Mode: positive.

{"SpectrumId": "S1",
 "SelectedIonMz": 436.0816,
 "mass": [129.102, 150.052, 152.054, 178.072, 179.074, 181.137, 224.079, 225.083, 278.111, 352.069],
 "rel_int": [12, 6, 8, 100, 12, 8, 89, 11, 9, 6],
 "label": ["C6H13N2O+", "", "", "", "", "", "", "", "C8H16N5O6+ (loss of C5H3O4P)", "C9H15N5O8P+ (loss of C4H4O2)"]}
Call: [M+H]+ of C13H18N5O10P; a weak lead is CC(Nc1nc2c(ncn2C2OC(COP(=O)(O)O)C(O)C2O)c(=O)[nH]1)C(=O)O or something close to it. A better scan would help confirm this. Confidence 0.69. Observed at 999 s.
Structure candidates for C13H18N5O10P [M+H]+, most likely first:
- 0.31 CC(Nc1nc2c(ncn2C2OC(COP(=O)(O)O)C(O)C2O)c(=O)[nH]1)C(=O)O
- 0.12 CC(Nc1nc2c(ncn2C2OC(COP(=O)(O)O)C(O)C2O)c(=O)[nH]1)OC=O
- 0.06 CC(O)C(=O)Nc1nc2c(ncn2C2OC(COP(=O)(O)O)C(O)C2O)c(=O)[nH]1
- 0.03 O=C(O)CCNc1nc2c(ncn2C2OC(COP(=O)(O)O)C(O)C2O)c(=O)[nH]1
- 0.03 CC(=O)C(O)Nc1nc2c(ncn2C2OC(COP(=O)(O)O)C(O)C2O)c(=O)[nH]1
- 0.45 something else

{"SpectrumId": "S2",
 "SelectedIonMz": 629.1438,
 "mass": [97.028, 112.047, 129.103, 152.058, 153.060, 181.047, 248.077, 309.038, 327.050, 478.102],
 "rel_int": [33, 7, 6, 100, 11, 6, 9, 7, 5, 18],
 "label": ["C5H5O2+", "", "C6H13N2O+", "", "", "", "", "", "", ""]}
Call: Likely formula C20H25N10O12P ([M+H]+, ion C20H26N10O12P+). Class: Purine nucleotides. A better scan would help confirm this. Confidence 0.87. Observed at 1102 s.
Structure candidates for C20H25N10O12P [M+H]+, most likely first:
- 0.21 Nc1nc2c(ncn2C2OC(COP(=O)(O)OC3C(CO)OC(n4cnc5c(=O)[nH]c(N)nc54)C3O)C(O)C2O)c(=O)[nH]1
- 0.12 Nc1nc2c(ncn2C2OC(COP(=O)(O)OC3C(O)C(CO)OC3n3cnc4c(=O)[nH]c(N)nc43)C(O)C2O)c(=O)[nH]1
- 0.07 Nc1nc2c(ncn2C2OC(COP(=O)(O)OCC3OC(n4cnc5c(=O)[nH]c(N)nc54)C(O)C3O)C(O)C2O)c(=O)[nH]1
- 0.60 something else

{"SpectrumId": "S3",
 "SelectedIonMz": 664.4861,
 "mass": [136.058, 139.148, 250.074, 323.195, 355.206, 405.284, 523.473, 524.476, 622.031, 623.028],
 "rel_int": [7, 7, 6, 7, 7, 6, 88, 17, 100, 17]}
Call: Tentative composition C35H71NO8P+. Much of the strong signal is not assigned to this ion. Observed at 1112 s.

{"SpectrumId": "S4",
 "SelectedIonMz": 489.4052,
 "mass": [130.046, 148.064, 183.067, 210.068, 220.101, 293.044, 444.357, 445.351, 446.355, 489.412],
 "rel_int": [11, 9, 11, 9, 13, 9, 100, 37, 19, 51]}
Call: Ranked ion formulas (unconfirmed): C30H53N2O3+ 0.31. Observed at 1115 s.

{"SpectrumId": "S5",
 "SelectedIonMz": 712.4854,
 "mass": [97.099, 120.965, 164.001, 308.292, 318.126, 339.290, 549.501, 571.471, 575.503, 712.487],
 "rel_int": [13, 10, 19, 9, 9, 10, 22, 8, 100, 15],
 "label": ["C7H13+", "", "", "", "", "", "C32H70O4P+ (loss of C5H2NNaO4)", "C35H64NaO4+ (loss of C2H8NO4P)", "C35H68NaO4+ (loss of C2H4NO4P)", "precursor"]}
Call: Likely the lipid PE 32:1 (C37H72NO8P, [M+Na]+). A better scan would help confirm this. Confidence 0.79. Observed at 1117 s.

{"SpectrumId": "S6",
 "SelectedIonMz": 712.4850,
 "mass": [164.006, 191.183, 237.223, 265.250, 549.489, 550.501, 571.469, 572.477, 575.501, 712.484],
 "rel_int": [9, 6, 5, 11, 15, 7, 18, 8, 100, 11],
 "label": ["", "", "C16H29O+", "C18H33O+", "C35H65O4+ (loss of C4H6NO4P)", "", "C37H63O4+ (loss of C2H8NO4P)", "C33H67NO4P+ (loss of C6H4O4)", "", "precursor"]}
Call: Tentative composition C39H71NO8P+. Confidence 0.58. Observed at 1119 s.

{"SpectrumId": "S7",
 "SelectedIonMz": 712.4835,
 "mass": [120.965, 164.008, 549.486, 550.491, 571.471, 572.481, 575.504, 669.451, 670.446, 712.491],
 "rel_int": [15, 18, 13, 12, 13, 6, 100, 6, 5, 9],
 "label": ["", "C2H8NNaO4P+", "", "", "C35H64NaO4+ (loss of C2H8NO4P)", "", "C35H68NaO4+ (loss of C2H4NO4P)", "C35H67NaO8P+ (loss of C2H5N)", "C34H66NNaO8P+ (loss of C3H6)", "precursor"]}
Call: Likely formula C37H72NO8P ([M+Na]+, ion C37H72NNaO8P+). Class: Glycerophospholipids. Confidence 0.88. Observed at 1123 s.

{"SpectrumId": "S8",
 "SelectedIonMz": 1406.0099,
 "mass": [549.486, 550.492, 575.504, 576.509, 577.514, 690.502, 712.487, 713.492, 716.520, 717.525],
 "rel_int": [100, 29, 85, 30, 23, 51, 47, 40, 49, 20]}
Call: Tentative composition C74H148N2NaO16P2+. Another ion of the same compound would help confirm this. Much of the strong signal is not assigned to this ion. Observed at 1136 s.

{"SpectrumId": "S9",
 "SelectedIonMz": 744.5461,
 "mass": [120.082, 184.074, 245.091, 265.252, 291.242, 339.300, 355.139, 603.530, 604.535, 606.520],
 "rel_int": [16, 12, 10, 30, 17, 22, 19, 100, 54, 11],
 "label": ["C8H10N+", "", "C11H18O4P+", "C18H33O+", "", "", "", "", "", "C34H73NO5P+ (loss of C7H6O3)"]}
Call: Tentative composition C41H79NO8P+. Confidence 0.56. Observed at 1139 s.

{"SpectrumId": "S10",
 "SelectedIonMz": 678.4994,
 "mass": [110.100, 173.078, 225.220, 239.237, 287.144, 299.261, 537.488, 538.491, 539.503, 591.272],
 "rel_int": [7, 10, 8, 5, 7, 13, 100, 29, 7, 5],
 "label": ["", "", "C15H29O+", "C16H31O+", "", "", "C34H65O4+ (loss of C2H8NO4P)", "", "C34H67O4+ (loss of C2H6NO4P)", ""]}
Call: Tentative composition C36H73NO8P+. A better scan would help confirm this. Confidence 0.73. Observed at 1143 s.

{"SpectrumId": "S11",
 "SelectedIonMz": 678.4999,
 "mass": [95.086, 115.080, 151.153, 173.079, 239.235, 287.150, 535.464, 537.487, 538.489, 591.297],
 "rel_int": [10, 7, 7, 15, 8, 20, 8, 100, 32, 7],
 "label": ["C7H11+", "", "", "", "C16H31O+", "", "", "C34H65O4+ (loss of C2H8NO4P)", "", ""]}
Call: Tentative composition C36H73NO8P+. Confidence 0.75. Observed at 1146 s.

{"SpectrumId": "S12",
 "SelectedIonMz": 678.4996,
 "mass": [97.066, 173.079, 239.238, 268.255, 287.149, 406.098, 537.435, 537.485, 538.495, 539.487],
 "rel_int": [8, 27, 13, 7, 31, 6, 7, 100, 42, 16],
 "label": ["C6H9O+", "C8H13O4+", "C16H31O+", "", "", "", "", "C34H65O4+ (loss of C2H8NO4P)", "", ""]}
Call: Tentative composition C36H73NO8P+. A better scan would help confirm this. Confidence 0.72. Observed at 1151 s.

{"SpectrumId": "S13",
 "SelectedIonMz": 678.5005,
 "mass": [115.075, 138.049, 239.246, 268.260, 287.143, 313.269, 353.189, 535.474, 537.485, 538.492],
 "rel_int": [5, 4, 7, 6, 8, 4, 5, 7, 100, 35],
 "label": ["C6H11O2+", "", "", "C17H34NO+", "", "", "", "C34H63O4+ (loss of C2H10NO4P)", "C34H65O4+ (loss of C2H8NO4P)", ""]}
Call: Tentative composition C36H73NO8P+. Class: Glycerophospholipids. Confidence 0.75. Observed at 1153 s.

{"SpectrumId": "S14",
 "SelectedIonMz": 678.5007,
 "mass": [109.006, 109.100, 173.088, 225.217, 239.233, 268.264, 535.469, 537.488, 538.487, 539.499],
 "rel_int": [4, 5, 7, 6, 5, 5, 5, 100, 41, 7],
 "label": ["C2H6O3P+", "C8H13+", "", "", "", "C17H34NO+", "", "C34H65O4+ (loss of C2H8NO4P)", "", ""]}
Call: Tentative composition C36H73NO8P+. Class: Glycerophospholipids. Confidence 0.75. Observed at 1157 s.

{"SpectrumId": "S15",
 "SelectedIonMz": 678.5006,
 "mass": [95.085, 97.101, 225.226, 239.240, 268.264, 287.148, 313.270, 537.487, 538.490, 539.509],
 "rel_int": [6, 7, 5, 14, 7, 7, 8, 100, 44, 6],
 "label": ["C7H11+", "C7H13+", "", "", "C17H34NO+", "", "", "C34H65O4+ (loss of C2H8NO4P)", "", "C34H67O4+ (loss of C2H6NO4P)"]}
Call: Tentative composition C36H73NO8P+. Class: Glycerophospholipids. Confidence 0.81. Observed at 1165 s.

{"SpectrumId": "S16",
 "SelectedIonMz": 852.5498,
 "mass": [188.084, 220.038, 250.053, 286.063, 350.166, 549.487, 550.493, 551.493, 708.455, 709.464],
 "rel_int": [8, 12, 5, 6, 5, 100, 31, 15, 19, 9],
 "label": ["", "", "", "", "", "C35H65O4+", "", "", "", "C36H70O11P+ (loss of C7H13NO2)"]}
Call: A weak lead: PI 34:2, C43H79O13P, [M+NH4]+. A better scan would help confirm this. Confidence 0.54. Observed at 1179 s.

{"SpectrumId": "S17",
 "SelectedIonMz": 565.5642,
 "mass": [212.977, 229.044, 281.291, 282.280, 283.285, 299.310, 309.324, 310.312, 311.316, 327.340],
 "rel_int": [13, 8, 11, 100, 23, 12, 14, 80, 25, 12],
 "label": ["", "", "", "C18H36NO+", "", "", "C20H41N2+", "C20H40NO+", "", "C20H43N2O+"]}
Call: [M+H]+ of C36H72N2O2; a weak lead is N-[2-(hexadecanoylamino)ethyl]octadecanamide, CCCCCCCCCCCCCCCCCC(=O)NCCNC(=O)CCCCCCCCCCCCCCC or something close to it. Class: Fatty Acyls. Confidence 0.52. Observed at 1187 s.
Structure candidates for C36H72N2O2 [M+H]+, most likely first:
- 0.43 N-[2-(hexadecanoylamino)ethyl]octadecanamide, CCCCCCCCCCCCCCCCCC(=O)NCCNC(=O)CCCCCCCCCCCCCCC
- 0.57 something else

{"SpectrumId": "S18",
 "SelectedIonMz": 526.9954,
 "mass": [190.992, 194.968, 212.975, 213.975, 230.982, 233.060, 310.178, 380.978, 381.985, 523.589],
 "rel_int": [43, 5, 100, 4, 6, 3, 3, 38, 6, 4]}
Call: Reads as inorganic or metal-containing ion. Confidence 0.80. Observed at 1199 s.

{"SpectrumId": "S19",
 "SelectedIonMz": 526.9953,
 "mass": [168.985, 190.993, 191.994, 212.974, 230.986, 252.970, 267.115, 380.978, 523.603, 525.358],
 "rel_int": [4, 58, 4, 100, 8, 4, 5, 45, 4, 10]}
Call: Reads as inorganic or metal-containing ion. Confidence 0.80. Observed at 1200 s.

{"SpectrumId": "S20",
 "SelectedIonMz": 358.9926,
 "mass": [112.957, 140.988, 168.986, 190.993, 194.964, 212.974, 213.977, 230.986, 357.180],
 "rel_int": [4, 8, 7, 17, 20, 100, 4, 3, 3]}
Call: Reads as inorganic or metal-containing ion. Confidence 0.80. Observed at 1203 s.

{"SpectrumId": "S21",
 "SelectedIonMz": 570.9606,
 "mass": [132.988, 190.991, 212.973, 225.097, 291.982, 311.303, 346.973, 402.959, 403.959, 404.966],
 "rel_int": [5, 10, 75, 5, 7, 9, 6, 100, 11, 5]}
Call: Reads as inorganic or metal-containing ion. A better scan would help confirm this. Confidence 0.59. Observed at 1206 s.

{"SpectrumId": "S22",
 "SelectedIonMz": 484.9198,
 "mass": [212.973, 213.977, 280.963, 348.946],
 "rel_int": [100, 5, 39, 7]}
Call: Reads as inorganic or metal-containing ion. Confidence 0.80. Observed at 1215 s.

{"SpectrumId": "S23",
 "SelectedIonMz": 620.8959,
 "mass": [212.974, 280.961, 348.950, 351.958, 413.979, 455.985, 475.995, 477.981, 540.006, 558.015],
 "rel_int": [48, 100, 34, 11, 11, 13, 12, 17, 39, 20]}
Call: Reads as inorganic or metal-containing ion. Confidence 0.80. Observed at 1216 s.

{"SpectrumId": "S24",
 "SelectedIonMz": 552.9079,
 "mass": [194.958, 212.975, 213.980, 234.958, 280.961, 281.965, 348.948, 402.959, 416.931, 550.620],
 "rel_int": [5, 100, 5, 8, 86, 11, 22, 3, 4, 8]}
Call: Reads as inorganic or metal-containing ion. Confidence 0.80. Observed at 1218 s.

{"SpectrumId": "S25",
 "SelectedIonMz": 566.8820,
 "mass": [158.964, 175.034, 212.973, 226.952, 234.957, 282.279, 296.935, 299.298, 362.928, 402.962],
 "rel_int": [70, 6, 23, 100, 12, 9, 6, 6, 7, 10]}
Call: Reads as inorganic or metal-containing ion. A better scan would help confirm this. Confidence 0.78. Observed at 1218 s.

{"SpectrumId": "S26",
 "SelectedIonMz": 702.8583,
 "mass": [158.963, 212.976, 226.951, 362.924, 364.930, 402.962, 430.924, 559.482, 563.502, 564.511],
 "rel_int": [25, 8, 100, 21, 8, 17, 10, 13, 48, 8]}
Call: Reads as salt cluster ion (C7H14O21P2Na9+). A better scan would help confirm this. Confidence 0.77. Observed at 1223 s.

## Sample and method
Species named by the depositors: Colostethus panamansis
Acquired on: maXis
Setting: ventral skin
Medium: R2A broth
Extract: ethyl acetate
Data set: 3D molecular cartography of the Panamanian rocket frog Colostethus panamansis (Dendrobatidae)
